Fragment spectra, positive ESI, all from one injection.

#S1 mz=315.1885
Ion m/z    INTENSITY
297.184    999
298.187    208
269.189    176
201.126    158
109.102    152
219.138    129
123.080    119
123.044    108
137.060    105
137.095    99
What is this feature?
Likely calcium adduct ion: CaC15H33NOS+. Confidence 0.57. Elutes at 11.3 min.

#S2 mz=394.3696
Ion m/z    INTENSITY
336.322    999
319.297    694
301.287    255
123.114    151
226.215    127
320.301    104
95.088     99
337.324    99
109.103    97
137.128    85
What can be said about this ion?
Candidate ion formulas, none certain: C25H48NO2+ 0.66. The first would be C25H47NO2 as [M+H]+. If C25H48NO2+: main product ions: 336.322 C22H42NO+, 319.297 C22H39O+, 301.287 C22H37+, 226.215 C14H28NO+. Elutes at 11.3 min.

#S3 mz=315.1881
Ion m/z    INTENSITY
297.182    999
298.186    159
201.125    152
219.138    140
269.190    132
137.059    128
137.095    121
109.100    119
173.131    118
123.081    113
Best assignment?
Likely calcium adduct ion: CaC15H33NOS+. Confidence 0.57. Elutes at 11.5 min.

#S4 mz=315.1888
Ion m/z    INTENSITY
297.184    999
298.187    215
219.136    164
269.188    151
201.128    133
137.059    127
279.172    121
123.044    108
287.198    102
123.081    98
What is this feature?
Likely calcium adduct ion: CaC15H33NOS+. Confidence 0.57. Elutes at 11.4 min.

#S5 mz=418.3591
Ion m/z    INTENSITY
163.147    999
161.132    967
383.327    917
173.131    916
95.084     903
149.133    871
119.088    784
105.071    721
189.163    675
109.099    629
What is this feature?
No annotation. Elutes at 10.8 min.

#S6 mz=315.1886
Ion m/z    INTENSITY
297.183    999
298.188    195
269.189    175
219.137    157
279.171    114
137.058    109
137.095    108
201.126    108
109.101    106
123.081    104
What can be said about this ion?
Likely calcium adduct ion: CaC15H33NOS+. Confidence 0.57. Elutes at 11.4 min.

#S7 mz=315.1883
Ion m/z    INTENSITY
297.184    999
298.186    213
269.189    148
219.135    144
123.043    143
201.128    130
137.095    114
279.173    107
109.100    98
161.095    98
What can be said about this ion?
Likely calcium adduct ion: CaC15H33NOS+. Confidence 0.57. Elutes at 11.4 min.

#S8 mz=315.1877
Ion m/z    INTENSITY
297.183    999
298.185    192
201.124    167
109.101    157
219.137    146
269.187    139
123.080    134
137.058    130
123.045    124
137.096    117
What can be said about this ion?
Likely calcium adduct ion: CaC15H33NOS+. Confidence 0.57. Elutes at 11.4 min.

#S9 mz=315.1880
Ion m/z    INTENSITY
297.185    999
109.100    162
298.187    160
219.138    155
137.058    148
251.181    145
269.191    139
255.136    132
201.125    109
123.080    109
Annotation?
Likely calcium adduct ion: CaC15H33NOS+. Confidence 0.57. Elutes at 11.5 min.

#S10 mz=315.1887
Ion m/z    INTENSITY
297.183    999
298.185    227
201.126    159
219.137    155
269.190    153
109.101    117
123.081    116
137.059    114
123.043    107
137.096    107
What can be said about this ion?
Likely calcium adduct ion: CaC15H33NOS+. Confidence 0.57. Elutes at 11.4 min.

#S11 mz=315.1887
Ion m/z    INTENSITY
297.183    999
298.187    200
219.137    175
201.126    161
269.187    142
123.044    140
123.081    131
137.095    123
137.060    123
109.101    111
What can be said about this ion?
Likely calcium adduct ion: CaC15H33NOS+. Confidence 0.57. Elutes at 11.5 min.

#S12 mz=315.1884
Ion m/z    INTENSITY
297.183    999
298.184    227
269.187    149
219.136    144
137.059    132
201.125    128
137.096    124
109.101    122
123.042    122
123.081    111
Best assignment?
Likely calcium adduct ion: CaC15H33NOS+. Confidence 0.57. Elutes at 11.2 min.

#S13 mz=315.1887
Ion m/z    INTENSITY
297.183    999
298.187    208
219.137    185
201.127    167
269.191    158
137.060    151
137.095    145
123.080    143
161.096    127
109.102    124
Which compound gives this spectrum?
Likely calcium adduct ion: CaC15H33NOS+. Confidence 0.57. Elutes at 11.3 min.

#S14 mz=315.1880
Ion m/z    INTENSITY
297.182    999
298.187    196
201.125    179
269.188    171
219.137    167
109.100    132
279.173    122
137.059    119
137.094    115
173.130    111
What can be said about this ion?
Likely calcium adduct ion: CaC15H33NOS+. Confidence 0.57. Elutes at 11.2 min.

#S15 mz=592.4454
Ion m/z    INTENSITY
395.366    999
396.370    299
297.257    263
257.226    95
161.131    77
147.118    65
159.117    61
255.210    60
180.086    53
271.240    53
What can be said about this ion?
Candidate ion formulas, none certain: C31H62NO9+ 0.13. Elutes at 10.9 min.

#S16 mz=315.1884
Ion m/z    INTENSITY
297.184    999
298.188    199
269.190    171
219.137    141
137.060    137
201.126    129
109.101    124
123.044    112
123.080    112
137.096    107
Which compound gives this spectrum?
Likely calcium adduct ion: CaC15H33NOS+. Confidence 0.57. Elutes at 11.3 min.

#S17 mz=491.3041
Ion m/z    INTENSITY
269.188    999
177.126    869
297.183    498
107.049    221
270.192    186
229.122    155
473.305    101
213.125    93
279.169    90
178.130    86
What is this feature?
Candidate ion formulas, none certain: C26H43N4O3S+ 0.23. Elutes at 11.5 min.

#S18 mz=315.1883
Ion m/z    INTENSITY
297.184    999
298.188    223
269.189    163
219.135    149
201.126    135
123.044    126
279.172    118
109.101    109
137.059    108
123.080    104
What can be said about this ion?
Likely calcium adduct ion: CaC15H33NOS+. Confidence 0.57. Elutes at 11.4 min.

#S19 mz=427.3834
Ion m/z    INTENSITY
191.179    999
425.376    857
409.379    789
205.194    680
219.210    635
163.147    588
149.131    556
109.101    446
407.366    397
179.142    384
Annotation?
Unknown. Elutes at 10.8 min.

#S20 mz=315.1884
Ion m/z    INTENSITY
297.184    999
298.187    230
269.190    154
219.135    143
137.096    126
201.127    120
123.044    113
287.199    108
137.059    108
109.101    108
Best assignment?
Likely calcium adduct ion: CaC15H33NOS+. Confidence 0.57. Elutes at 11.3 min.

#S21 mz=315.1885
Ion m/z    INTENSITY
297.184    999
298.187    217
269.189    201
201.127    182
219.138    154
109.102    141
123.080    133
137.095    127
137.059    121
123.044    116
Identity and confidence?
Likely calcium adduct ion: CaC15H33NOS+. Confidence 0.57. Elutes at 11.3 min.

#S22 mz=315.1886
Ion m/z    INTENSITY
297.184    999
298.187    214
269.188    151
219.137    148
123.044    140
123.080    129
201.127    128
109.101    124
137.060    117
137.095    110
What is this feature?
Likely calcium adduct ion: CaC15H33NOS+. Confidence 0.57. Elutes at 11.2 min.

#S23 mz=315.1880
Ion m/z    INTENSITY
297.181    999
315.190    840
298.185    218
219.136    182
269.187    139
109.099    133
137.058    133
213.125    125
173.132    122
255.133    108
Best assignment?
Candidate ion formulas, none certain: C15H27N2O5+ 0.49. Elutes at 11.1 min.

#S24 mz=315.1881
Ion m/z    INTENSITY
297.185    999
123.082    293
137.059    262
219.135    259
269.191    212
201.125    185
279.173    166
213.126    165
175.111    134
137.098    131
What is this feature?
Likely calcium adduct ion: CaC15H33NOS+. Confidence 0.57. Elutes at 11.5 min.

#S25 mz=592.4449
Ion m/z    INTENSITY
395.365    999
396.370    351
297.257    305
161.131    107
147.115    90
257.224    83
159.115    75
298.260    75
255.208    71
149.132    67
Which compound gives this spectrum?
Candidate ion formulas, none certain: C31H62NO9+ 0.17. Elutes at 10.9 min.

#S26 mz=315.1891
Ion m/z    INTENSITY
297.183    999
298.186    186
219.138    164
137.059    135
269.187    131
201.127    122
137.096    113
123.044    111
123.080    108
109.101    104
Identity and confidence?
Likely calcium adduct ion: CaC15H33NOS+. Confidence 0.57. Elutes at 11.4 min.

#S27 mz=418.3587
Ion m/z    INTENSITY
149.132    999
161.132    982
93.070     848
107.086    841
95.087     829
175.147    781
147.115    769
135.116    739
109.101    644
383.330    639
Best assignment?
Fragments with one fitting formula: 107.086 C8H11+. Elutes at 10.8 min.

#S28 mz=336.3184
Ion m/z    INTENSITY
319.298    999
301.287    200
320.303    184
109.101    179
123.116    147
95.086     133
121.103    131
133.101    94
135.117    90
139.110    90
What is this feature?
No annotation. Elutes at 11.2 min.

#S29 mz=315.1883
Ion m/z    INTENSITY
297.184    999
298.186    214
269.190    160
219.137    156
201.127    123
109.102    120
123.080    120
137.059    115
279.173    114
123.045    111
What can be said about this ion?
Likely calcium adduct ion: CaC15H33NOS+. Confidence 0.57. Elutes at 11.3 min.

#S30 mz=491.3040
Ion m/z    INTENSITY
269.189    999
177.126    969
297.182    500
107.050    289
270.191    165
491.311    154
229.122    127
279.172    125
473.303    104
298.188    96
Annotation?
Candidate ion formulas, none certain: C26H43N4O3S+ 0.28. Elutes at 11.2 min.

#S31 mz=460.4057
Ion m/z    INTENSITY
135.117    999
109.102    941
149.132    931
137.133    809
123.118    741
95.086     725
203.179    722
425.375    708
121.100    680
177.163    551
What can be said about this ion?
Fragments with one fitting formula: 137.133 C10H17+, 123.118 C9H15+, 109.102 C8H13+, 95.086 C7H11+. Elutes at 11.9 min.

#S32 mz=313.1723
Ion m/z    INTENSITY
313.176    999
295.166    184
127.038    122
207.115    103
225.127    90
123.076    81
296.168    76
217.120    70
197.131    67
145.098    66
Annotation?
Unassigned. Elutes at 10.8 min.

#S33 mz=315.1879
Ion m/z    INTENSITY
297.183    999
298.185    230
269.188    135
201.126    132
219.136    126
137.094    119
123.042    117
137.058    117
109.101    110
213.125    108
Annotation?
Likely calcium adduct ion: CaC15H33NOS+. Confidence 0.57. Elutes at 11.4 min.

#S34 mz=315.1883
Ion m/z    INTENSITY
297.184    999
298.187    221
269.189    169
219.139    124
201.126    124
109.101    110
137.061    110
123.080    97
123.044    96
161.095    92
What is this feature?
Likely calcium adduct ion: CaC15H33NOS+. Confidence 0.57. Elutes at 11.4 min.

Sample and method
Source given for the study: eudicotyledons
Instrument: Maxis II q-TOF
Preparation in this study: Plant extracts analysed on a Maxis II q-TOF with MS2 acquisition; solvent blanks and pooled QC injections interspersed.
Run details: material: stem
Dataset: Various plant parts
